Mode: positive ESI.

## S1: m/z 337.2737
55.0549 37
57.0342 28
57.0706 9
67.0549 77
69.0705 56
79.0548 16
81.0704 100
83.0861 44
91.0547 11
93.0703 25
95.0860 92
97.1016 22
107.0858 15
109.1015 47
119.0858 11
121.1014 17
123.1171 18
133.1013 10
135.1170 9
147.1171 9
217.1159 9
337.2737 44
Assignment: Probably MG 18:2, C21H38O4, as [M+H-H2O]+. It comes off at 14.5 min.
Peaks: 337.2737: C21H37O3+ precursor; 147.1171: C11H15+ loss of C10H22O3; 135.1170: C10H15+; 133.1013: C10H13+; 123.1171: C9H15+; 121.1014: C9H13+; 119.0858: C9H11+; 109.1015: C8H13+; 107.0858: C8H11+; 97.1016: C7H13+; 95.0860: C7H11+; 93.0703: C7H9+; 91.0547: C7H7+; 83.0861: C6H11+; 81.0704: C6H9+; 79.0548: C6H7+; 69.0705: C5H9+; 67.0549: C5H7+; 57.0706: C4H9+; 57.0342: C3H5O+; 55.0549: C4H7+

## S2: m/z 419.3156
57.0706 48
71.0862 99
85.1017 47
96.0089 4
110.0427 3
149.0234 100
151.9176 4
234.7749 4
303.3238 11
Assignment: By mass alone: 149.0234 C8H5O3+, 85.1017 C6H13+, 71.0862 C5H11+. Often a marker: 149.0234 (phthalate); isomers are possible. It comes off at 14.6 min.

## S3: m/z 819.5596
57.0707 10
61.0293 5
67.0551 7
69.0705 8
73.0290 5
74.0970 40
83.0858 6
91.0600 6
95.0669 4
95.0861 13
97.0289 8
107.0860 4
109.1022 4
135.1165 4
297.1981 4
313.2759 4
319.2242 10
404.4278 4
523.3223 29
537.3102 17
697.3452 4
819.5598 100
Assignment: By mass alone: 107.0860 C8H11+, 97.0289 C5H5O2+, 95.0861 C7H11+, 83.0858 C6H11+, 74.0970 C4H12N+, 73.0290 C3H5O2+, 69.0705 C5H9+. It comes off at 14.6 min.

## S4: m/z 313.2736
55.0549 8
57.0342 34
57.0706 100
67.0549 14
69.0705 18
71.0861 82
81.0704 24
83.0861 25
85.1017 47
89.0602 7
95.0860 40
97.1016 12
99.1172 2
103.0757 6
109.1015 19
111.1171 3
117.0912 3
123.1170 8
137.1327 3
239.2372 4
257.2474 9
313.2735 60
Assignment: Probably MG 16:0, C19H38O4, as [M+H-H2O]+. It comes off at 14.6 min.
Peaks: 313.2735: C19H37O3+ precursor; 257.2474: C16H33O2+ loss of C3H4O; 123.1170: C9H15+ loss of C10H22O3; 109.1015: C8H13+; 103.0757: C5H11O2+; 97.1016: C7H13+; 95.0860: C7H11+; 85.1017: C6H13+; 83.0861: C6H11+; 81.0704: C6H9+; 71.0861: C5H11+; 69.0705: C5H9+; 67.0549: C5H7+; 57.0706: C4H9+; 57.0342: C3H5O+; 55.0549: C4H7+

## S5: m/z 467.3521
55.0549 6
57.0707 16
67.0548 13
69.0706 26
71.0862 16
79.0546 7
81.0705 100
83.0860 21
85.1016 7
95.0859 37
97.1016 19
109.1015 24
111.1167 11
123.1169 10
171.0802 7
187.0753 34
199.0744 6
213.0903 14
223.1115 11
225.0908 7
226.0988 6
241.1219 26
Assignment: Likely formula C31H46O3 ([M+H]+, ion C31H47O3+). Likely class: Prenol lipids. It comes off at 14.6 min.
Candidates for C31H46O3 [M+H]+, with the chance of each: Phytonadione epoxide, (E,2S,3R)-, CC(=CCC12OC1(C)C(=O)c1ccccc1C2=O)CCCC(C)CCCC(C)CCCC(C)C (0.18); omega-hydroxyphylloquinone, CC(=CCC1=C(C)C(=O)c2ccccc2C1=O)CCCC(C)CCCC(C)CCCC(C)CO (0.09); CC(=CCC1=C(C)C(=O)c2ccccc2C1=O)CC(O)CC(C)CCCC(C)CCCC(C)C (0.06); not listed (0.67)
Peaks: 225.0908: C15H13O2+; 187.0753: C12H11O2+; 171.0802: C12H11O+; 123.1169: C9H15+; 111.1167: C8H15+; 109.1015: C8H13+; 97.1016: C7H13+; 95.0859: C7H11+; 85.1016: C6H13+; 83.0860: C6H11+; 81.0705: C6H9+; 79.0546: C6H7+; 71.0862: C5H11+; 69.0706: C5H9+; 67.0548: C5H7+; 57.0707: C4H9+; 55.0549: C4H7+

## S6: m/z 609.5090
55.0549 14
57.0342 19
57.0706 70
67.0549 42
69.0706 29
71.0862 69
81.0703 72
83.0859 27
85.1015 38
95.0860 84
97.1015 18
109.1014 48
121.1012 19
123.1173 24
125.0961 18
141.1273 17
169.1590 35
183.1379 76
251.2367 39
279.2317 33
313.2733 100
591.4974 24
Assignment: The ion is C37H69O6+. Likely class: Glycerolipids. It comes off at 14.7 min.
Peaks: 183.1379: C11H19O2+; 169.1590: C11H21O+; 141.1273: C9H17O+; 125.0961: C8H13O+; 123.1173: C9H15+; 121.1012: C9H13+; 109.1014: C8H13+; 97.1015: C7H13+; 95.0860: C7H11+; 85.1015: C6H13+; 83.0859: C6H11+; 81.0703: C6H9+; 71.0862: C5H11+; 69.0706: C5H9+; 67.0549: C5H7+; 57.0706: C4H9+; 57.0342: C3H5O+; 55.0549: C4H7+

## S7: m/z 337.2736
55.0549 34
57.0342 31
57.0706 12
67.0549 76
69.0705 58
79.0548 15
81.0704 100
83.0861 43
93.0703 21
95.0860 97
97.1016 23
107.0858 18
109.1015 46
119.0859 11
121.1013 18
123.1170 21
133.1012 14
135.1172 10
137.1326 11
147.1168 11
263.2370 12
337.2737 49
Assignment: Probably MG 18:2, C21H38O4, as [M+H-H2O]+. It comes off at 14.8 min.
Peaks: 337.2737: C21H37O3+ precursor; 263.2370: C18H31O+ loss of C3H6O2; 147.1168: C11H15+ loss of C10H22O3; 137.1326: C10H17+; 135.1172: C10H15+; 133.1012: C10H13+; 123.1170: C9H15+; 121.1013: C9H13+; 119.0859: C9H11+; 109.1015: C8H13+; 107.0858: C8H11+; 97.1016: C7H13+; 95.0860: C7H11+; 93.0703: C7H9+; 83.0861: C6H11+; 81.0704: C6H9+; 79.0548: C6H7+; 69.0705: C5H9+; 67.0549: C5H7+; 57.0706: C4H9+; 57.0342: C3H5O+; 55.0549: C4H7+

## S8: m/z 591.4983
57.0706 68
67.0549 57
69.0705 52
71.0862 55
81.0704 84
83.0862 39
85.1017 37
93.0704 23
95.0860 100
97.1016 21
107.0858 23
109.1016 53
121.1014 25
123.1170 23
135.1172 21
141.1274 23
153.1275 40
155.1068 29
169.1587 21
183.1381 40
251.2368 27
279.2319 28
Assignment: Best ion formula, uncertain: C37H67O5+. It comes off at 14.8 min.
Peaks: 279.2319: C18H31O2+; 251.2368: C17H31O+; 183.1381: C11H19O2+; 169.1587: C11H21O+; 155.1068: C9H15O2+; 153.1275: C10H17O+; 141.1274: C9H17O+; 135.1172: C10H15+; 123.1170: C9H15+; 121.1014: C9H13+; 109.1016: C8H13+; 107.0858: C8H11+; 97.1016: C7H13+; 95.0860: C7H11+; 93.0704: C7H9+; 85.1017: C6H13+; 83.0862: C6H11+; 81.0704: C6H9+; 71.0862: C5H11+; 69.0705: C5H9+; 67.0549: C5H7+; 57.0706: C4H9+

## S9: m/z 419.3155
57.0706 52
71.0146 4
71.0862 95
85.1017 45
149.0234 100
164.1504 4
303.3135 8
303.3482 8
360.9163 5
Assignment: By mass alone: 149.0234 C8H5O3+, 85.1017 C6H13+, 71.0862 C5H11+. Often a marker: 149.0234 (phthalate); isomers are possible. It comes off at 14.8 min.

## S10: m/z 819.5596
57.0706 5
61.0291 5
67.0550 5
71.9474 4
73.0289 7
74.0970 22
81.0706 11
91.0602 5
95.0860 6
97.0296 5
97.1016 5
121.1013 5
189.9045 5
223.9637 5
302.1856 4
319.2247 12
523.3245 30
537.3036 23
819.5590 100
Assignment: By mass alone: 121.1013 C9H13+, 97.1016 C7H13+, 95.0860 C7H11+, 81.0706 C6H9+, 74.0970 C4H12N+, 73.0289 C3H5O2+. It comes off at 14.8 min.

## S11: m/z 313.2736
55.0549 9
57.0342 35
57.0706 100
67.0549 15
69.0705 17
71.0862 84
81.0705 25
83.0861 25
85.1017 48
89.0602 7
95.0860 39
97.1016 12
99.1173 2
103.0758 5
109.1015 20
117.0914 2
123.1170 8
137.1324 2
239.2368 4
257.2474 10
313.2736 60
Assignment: Probably MG 16:0, C19H38O4, as [M+H-H2O]+. It comes off at 14.8 min.
Peaks: 313.2736: C19H37O3+ precursor; 257.2474: C16H33O2+ loss of C3H4O; 123.1170: C9H15+ loss of C10H22O3; 109.1015: C8H13+; 103.0758: C5H11O2+; 97.1016: C7H13+; 95.0860: C7H11+; 85.1017: C6H13+; 83.0861: C6H11+; 81.0705: C6H9+; 71.0862: C5H11+; 69.0705: C5H9+; 67.0549: C5H7+; 57.0706: C4H9+; 57.0342: C3H5O+; 55.0549: C4H7+

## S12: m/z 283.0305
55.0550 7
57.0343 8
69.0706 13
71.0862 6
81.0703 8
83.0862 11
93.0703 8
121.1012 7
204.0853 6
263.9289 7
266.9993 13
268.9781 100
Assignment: Likely inorganic or metal-containing ion. This scan alone may not settle the call. It comes off at 14.9 min.

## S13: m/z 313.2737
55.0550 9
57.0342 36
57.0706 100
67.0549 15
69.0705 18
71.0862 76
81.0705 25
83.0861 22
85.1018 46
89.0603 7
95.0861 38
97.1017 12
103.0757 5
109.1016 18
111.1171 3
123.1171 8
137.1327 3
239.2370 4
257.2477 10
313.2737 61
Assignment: Probably MG 16:0, C19H38O4, as [M+H-H2O]+. It comes off at 14.9 min.
Peaks: 313.2737: C19H37O3+ precursor; 257.2477: C16H33O2+ loss of C3H4O; 239.2370: C16H31O+ loss of C3H6O2; 123.1171: C9H15+ loss of C10H22O3; 109.1016: C8H13+; 103.0757: C5H11O2+; 97.1017: C7H13+; 95.0861: C7H11+; 85.1018: C6H13+; 83.0861: C6H11+; 81.0705: C6H9+; 71.0862: C5H11+; 69.0705: C5H9+; 67.0549: C5H7+; 57.0706: C4H9+; 57.0342: C3H5O+; 55.0550: C4H7+

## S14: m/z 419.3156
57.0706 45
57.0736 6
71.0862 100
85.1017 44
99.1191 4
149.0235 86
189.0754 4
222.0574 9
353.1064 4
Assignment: By mass alone: 149.0235 C8H5O3+, 85.1017 C6H13+, 71.0862 C5H11+. Often a marker: 149.0235 (phthalate); isomers are possible. It comes off at 14.9 min.

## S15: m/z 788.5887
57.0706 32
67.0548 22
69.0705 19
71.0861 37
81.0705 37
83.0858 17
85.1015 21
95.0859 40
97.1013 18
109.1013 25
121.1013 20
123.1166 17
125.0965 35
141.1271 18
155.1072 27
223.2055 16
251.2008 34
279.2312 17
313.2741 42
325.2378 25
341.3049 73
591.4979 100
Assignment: By mass alone: 155.1072 C9H15O2+, 125.0965 C8H13O+, 121.1013 C9H13+, 109.1013 C8H13+, 97.1013 C7H13+, 95.0859 C7H11+, 85.1015 C6H13+, 83.0858 C6H11+, 81.0705 C6H9+, 71.0861 C5H11+, 69.0705 C5H9+, 67.0548 C5H7+. It comes off at 15.0 min.

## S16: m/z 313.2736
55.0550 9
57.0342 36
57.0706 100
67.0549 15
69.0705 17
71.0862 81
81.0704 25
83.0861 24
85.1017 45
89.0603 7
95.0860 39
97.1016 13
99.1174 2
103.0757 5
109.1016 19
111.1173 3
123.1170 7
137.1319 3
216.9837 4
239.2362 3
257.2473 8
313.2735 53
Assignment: Probably MG 16:0, C19H38O4, as [M+H-H2O]+. It comes off at 15.0 min.
Peaks: 313.2735: C19H37O3+ precursor; 123.1170: C9H15+ loss of C10H22O3; 109.1016: C8H13+; 103.0757: C5H11O2+; 97.1016: C7H13+; 95.0860: C7H11+; 85.1017: C6H13+; 83.0861: C6H11+; 81.0704: C6H9+; 71.0862: C5H11+; 69.0705: C5H9+; 67.0549: C5H7+; 57.0706: C4H9+; 57.0342: C3H5O+; 55.0550: C4H7+

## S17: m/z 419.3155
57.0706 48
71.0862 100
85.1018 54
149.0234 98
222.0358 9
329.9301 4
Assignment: Candidate ion formulas, none certain: C26H43O4+ 0.83. The first would be C26H42O4 as [M+H]+. Under C26H43O4+: fragments: 149.0234 C8H5O3+, 85.1018 C6H13+, 71.0862 C5H11+, 57.0706 C4H9+. It comes off at 15.0 min.

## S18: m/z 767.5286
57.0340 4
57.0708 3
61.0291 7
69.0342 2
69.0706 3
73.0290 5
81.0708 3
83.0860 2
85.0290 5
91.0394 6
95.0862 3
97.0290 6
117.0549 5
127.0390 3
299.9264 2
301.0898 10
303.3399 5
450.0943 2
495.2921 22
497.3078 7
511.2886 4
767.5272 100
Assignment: By mass alone: 127.0390 C6H7O3+, 117.0549 C5H9O3+, 97.0290 C5H5O2+, 95.0862 C7H11+, 91.0394 C3H7O3+, 85.0290 C4H5O2+, 83.0860 C6H11+, 73.0290 C3H5O2+, 69.0342 C4H5O+, 57.0340 C3H5O+. It comes off at 15.0 min.

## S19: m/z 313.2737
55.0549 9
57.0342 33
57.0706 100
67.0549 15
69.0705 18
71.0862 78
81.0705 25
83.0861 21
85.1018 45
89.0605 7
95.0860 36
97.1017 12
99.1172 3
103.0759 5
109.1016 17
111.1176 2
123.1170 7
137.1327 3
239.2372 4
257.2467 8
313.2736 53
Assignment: Probably MG 16:0, C19H38O4, as [M+H-H2O]+. It comes off at 15.1 min.
Peaks: 313.2736: C19H37O3+ precursor; 123.1170: C9H15+ loss of C10H22O3; 109.1016: C8H13+; 103.0759: C5H11O2+; 97.1017: C7H13+; 95.0860: C7H11+; 85.1018: C6H13+; 83.0861: C6H11+; 81.0705: C6H9+; 71.0862: C5H11+; 69.0705: C5H9+; 67.0549: C5H7+; 57.0706: C4H9+; 57.0342: C3H5O+; 55.0549: C4H7+

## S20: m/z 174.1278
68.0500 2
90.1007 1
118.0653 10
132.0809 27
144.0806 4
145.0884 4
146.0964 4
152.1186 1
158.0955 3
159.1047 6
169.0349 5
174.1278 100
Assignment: [M+H]+ of C12H15N, probably 2,2,4-Trimethyl-1,2-dihydroquinoline, CC1=CC(C)(C)Nc2ccccc21. Likely class: Quinolines and derivatives. It comes off at 15.1 min.
Candidates for C12H15N [M+H]+, with the chance of each: 2,2,4-Trimethyl-1,2-dihydroquinoline, CC1=CC(C)(C)Nc2ccccc21 (0.85); not listed (0.15)
Peaks: 174.1278: C12H16N+ precursor; 159.1047: C11H13N+•; 146.0964: C10H12N+ loss of C2H4; 145.0884: C10H11N+•; 144.0806: C10H10N+ loss of C2H6; 132.0809: C9H10N+ loss of C3H6; 118.0653: C8H8N+ loss of C4H8; 68.0500: C4H6N+ loss of C8H10

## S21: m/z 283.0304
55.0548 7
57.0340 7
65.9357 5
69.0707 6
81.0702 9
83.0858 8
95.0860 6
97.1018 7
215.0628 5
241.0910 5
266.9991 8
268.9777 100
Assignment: Likely inorganic or metal-containing ion. This scan alone may not settle the call. It comes off at 15.1 min.

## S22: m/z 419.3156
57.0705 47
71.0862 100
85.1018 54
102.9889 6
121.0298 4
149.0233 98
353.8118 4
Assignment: By mass alone: 85.1018 C6H13+, 71.0862 C5H11+, 57.0705 C4H9+. It comes off at 15.1 min.

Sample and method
Source: Synechococcus elongatus PCC 6301
MS platform: Q Exactive HF
Preparation in this study: Shaking flask cultures centrifuged; supernatant extracted by SPE, cell pellet extracted with 80% methanol; Q Exactive HF non-targeted LC-MS/MS.
Extract: 80% methanol
Material: cell pellet
Setting: shaking flask culture
Data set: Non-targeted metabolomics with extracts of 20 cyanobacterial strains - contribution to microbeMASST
Keywords: Cyanobacteria, Non-targeted metabolomics
